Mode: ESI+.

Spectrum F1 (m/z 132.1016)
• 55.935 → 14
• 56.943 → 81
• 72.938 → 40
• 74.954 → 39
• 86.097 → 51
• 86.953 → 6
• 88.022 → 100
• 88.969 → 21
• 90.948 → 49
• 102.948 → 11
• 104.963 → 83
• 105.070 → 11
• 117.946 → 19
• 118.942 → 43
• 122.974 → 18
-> Ion formula C6H14NO2+; adduct and structure open. Some main peaks are unassigned, so the spectrum may be mixed. Observed at 27.7 min. Collision energy 30.

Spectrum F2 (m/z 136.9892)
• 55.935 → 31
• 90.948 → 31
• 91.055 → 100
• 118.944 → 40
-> Likely inorganic or metal-containing ion. Observed at 27.7 min. Collision energy 30.

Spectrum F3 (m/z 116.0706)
• 56.050 → 22 [C3H6N+]
• 68.018 → 4
• 70.066 → 100 [C4H8N+]
• 71.050 → 15 [C4H7O+]
• 72.045 → 47 [C3H6NO+]
• 84.045 → 39 [C4H6NO+]
• 84.960 → 34
• 88.076 → 90 [C4H10NO+]
• 99.045 → 7 [C5H7O2+]
• 116.071 → 66 [C5H10NO2+ precursor]
-> C5H10NO2+; most likely C5H9NO2 as [M+H]+. No structure assigned. Observed at 27.7 min. Collision energy 30.

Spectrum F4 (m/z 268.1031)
• 57.071 → 5 [C4H9+]
• 69.071 → 3
• 71.050 → 2
• 81.071 → 3
• 95.086 → 5 [C7H11+]
• 97.102 → 3
• 109.101 → 3
• 136.062 → 100 [C5H6N5+]
• 253.880 → 3
• 268.106 → 5 [C10H14N5O4+ precursor]
-> Tentatively Adenosine, Nc1ncnc2c1ncn2C1OC(CO)C(O)C1O (C10H13N5O4, [M+H]+). Likely class: Purine nucleosides. Observed at 27.7 min. Collision energy 30.
Structure candidates for C10H13N5O4 [M+H]+, most likely first: Adenosine, Nc1ncnc2c1ncn2C1OC(CO)C(O)C1O 54%; something else 46%

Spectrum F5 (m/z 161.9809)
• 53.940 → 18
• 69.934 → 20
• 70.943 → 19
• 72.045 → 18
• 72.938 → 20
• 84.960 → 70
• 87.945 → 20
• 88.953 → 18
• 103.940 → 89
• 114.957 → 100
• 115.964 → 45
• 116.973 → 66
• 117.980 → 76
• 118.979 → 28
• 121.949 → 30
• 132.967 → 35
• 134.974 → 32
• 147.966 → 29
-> Likely inorganic or metal-containing ion. Observed at 27.7 min. Collision energy 30.

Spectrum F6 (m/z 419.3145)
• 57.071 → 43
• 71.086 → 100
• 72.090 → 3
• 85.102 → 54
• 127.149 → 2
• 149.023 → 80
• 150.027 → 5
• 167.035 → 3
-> Small ions: 85.102 C6H13+, 71.086 C5H11+. Observed at 27.7 min. Collision energy 30.

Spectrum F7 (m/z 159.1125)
• 70.029 → 3
• 72.045 → 100 [C3H6NO+]
• 72.938 → 7
• 90.948 → 3
• 114.055 → 49 [C5H8NO2+]
• 116.967 → 6
• 130.981 → 8
• 131.975 → 4
• 141.958 → 4
• 144.998 → 9
• 156.997 → 4
-> [M+H]+ of C7H14N2O2; a weak lead is N,N-dimethylmorpholine-4-carboxamide, CN(C)C(=O)N1CCOCC1 or something close to it. Observed at 27.7 min. Collision energy 30.
Structure candidates for C7H14N2O2 [M+H]+, most likely first: N,N-dimethylmorpholine-4-carboxamide, CN(C)C(=O)N1CCOCC1 48%; something else 52%

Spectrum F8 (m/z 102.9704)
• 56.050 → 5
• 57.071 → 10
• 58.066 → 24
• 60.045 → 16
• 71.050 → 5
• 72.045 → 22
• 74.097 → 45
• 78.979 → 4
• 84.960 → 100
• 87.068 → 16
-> Neutral losses: H2O to 84.960. Observed at 27.7 min. Collision energy 30.

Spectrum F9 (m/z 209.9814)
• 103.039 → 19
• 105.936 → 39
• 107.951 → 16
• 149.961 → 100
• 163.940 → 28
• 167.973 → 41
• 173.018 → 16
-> Likely inorganic or metal-containing ion. Observed at 27.7 min. Collision energy 30.

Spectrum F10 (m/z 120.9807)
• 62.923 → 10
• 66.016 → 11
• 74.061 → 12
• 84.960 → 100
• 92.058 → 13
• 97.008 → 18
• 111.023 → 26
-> Probably not a sample metabolite as such: calcium adduct ion, CaC2H4NONa+. A better scan would help confirm this. Observed at 27.7 min. Collision energy 30.

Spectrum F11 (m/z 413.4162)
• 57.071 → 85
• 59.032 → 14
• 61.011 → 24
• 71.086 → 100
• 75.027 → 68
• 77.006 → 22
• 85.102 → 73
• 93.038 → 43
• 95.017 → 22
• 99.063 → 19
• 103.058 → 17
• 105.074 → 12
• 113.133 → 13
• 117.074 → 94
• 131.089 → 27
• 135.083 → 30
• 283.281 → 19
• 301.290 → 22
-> Small ions: 113.133 C8H17+, 85.102 C6H13+. Observed at 27.7 min. Collision energy 30.

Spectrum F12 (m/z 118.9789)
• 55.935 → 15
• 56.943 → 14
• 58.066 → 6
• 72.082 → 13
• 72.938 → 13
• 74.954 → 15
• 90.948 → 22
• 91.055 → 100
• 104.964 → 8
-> Likely inorganic or metal-containing ion. Observed at 27.7 min. Collision energy 30.

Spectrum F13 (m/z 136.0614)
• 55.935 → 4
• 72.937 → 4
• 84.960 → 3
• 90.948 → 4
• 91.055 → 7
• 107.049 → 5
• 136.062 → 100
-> Best ion formula, uncertain: C5H6N5+. A better scan would help confirm this. Observed at 27.8 min. Collision energy 30.

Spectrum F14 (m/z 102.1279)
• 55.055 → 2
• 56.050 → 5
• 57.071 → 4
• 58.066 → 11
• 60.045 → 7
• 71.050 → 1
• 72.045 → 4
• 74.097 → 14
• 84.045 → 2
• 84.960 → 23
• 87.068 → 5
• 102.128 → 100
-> Best ion formula, uncertain: C6H16N+. Observed at 27.8 min. Collision energy 30.

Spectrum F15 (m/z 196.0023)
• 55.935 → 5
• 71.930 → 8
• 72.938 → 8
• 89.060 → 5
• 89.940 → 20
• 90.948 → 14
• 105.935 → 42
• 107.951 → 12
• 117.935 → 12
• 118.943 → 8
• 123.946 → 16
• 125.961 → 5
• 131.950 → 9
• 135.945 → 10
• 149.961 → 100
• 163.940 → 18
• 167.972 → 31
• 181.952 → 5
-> Likely inorganic or metal-containing ion. Observed at 27.8 min. Collision energy 30.

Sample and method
Organism: Homo sapiens
Instrument: Agilent 6545 QTOF
Material: breast cancer cells
Genotype: KDM2B knockdown (shKDM2B)
Extract: 80% methanol
Strain: MDA-MB-231
Sample: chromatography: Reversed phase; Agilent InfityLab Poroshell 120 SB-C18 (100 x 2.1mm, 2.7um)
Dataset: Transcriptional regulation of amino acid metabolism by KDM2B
